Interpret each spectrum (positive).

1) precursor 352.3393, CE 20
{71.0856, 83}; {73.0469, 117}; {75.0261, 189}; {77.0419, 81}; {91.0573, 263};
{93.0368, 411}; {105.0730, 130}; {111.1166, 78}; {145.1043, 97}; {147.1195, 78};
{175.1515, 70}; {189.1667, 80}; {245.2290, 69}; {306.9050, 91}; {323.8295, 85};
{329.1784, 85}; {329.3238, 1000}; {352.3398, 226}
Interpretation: Small ions: 111.1166 C8H15+, 71.0856 C5H11+. Formula: undetermined. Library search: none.

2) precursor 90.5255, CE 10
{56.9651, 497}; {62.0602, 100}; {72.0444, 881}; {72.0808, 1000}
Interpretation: Formula: undetermined. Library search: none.

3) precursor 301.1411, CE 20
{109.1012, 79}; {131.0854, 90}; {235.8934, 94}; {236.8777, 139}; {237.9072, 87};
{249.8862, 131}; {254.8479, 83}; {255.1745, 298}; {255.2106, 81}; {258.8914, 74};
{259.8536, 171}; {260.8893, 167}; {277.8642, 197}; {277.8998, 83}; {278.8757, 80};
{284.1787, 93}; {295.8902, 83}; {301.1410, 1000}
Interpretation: Small ions: 131.0854 C10H11+, 109.1012 C8H13+. Formula: undetermined. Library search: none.

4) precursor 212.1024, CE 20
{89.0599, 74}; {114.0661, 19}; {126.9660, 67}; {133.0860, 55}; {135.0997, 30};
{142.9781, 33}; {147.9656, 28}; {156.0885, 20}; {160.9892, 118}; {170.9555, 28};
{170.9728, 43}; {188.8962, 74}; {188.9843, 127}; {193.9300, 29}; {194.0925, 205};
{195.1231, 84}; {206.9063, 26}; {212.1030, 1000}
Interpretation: Tentative composition C9H14N3O3+.

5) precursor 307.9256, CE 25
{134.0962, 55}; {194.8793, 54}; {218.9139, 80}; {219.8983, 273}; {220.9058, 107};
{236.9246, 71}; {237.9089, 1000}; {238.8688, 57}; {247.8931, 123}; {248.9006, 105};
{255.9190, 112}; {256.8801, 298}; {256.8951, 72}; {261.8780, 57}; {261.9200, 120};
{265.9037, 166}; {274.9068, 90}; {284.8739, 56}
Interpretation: Likely inorganic or metal-containing ion. Estimated probability 0.80.

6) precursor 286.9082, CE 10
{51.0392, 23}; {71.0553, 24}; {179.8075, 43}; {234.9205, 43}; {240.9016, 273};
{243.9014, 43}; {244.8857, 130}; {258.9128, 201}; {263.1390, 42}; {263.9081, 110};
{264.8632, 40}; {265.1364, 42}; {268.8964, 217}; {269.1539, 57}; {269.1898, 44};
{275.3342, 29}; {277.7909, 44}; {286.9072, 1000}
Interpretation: Likely inorganic or metal-containing ion. Estimated probability 0.65.

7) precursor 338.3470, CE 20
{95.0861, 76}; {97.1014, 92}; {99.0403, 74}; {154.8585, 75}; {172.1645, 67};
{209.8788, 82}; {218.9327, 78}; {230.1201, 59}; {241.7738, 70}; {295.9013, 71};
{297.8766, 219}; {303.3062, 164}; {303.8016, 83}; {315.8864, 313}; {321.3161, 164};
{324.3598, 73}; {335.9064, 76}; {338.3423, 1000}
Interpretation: Small ions: 97.1014 C7H13+, 95.0861 C7H11+. Formula: undetermined. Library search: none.

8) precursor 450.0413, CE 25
{236.0361, 55}; {274.1444, 72}; {370.0839, 1000} = C16H15F3N3O2S+ (loss of SO3); {450.0408, 152} = precursor
Interpretation: [M+H]+ of C16H14F3N3O5S2; a weak lead is Cc1c(OCC(F)(F)F)ccnc1CSc1nc2ccc(OS(=O)(=O)O)cc2[nH]1 or something close to it. Estimated probability 0.51.
Possible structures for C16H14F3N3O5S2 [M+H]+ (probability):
- Cc1c(OCC(F)(F)F)ccnc1CSc1nc2ccc(OS(=O)(=O)O)cc2[nH]1 36%
- Cc1c(OCC(F)(F)F)ccnc1CSc1nc2c(OS(=O)(=O)O)cccc2[nH]1 21%
- something else 43%

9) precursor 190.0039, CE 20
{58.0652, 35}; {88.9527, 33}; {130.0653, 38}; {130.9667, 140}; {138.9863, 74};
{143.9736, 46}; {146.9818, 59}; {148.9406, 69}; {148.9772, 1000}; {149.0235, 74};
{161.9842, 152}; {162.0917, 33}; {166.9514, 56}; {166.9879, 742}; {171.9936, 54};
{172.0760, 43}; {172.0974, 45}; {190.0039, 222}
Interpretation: Likely inorganic or metal-containing ion. A better scan would help confirm this. Estimated probability 0.78.

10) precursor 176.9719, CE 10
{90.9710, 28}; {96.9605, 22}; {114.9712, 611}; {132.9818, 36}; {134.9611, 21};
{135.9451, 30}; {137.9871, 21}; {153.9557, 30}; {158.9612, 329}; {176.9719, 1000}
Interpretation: Likely inorganic or metal-containing ion. Estimated probability 0.65.

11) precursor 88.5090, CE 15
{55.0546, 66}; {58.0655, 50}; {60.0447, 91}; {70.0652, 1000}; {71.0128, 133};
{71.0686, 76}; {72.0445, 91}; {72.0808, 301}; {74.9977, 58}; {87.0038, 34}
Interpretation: Formula: undetermined. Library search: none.

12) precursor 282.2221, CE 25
{134.0967, 14} = C9H12N+; {211.1359, 13} = C15H17N+•; {282.2220, 1000} = precursor
Interpretation: Ion formula C20H28N+; adduct and structure open. Estimated probability 0.99.

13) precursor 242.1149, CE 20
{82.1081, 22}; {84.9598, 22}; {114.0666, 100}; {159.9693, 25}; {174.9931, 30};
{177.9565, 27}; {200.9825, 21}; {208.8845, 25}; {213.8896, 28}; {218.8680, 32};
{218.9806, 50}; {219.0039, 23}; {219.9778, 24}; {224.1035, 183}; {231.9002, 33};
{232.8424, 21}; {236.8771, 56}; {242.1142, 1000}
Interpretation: Mass differences fit H2O to 224.1035. Small ions: 114.0666 C4H8N3O+. Formula: undetermined. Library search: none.

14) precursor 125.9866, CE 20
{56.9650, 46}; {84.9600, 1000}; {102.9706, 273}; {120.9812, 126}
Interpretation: Reads as calcium adduct ion (CaC3H4NO2+). Estimated probability 0.65.

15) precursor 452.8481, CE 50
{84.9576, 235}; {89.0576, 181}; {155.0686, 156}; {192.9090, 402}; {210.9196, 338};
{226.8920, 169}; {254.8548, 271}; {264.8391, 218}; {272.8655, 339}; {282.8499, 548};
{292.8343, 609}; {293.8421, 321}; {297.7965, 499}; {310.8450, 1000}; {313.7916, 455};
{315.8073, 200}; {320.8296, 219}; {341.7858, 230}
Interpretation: Likely inorganic or metal-containing ion. Estimated probability 0.65.

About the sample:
Source given for the study: Homo sapiens
Project: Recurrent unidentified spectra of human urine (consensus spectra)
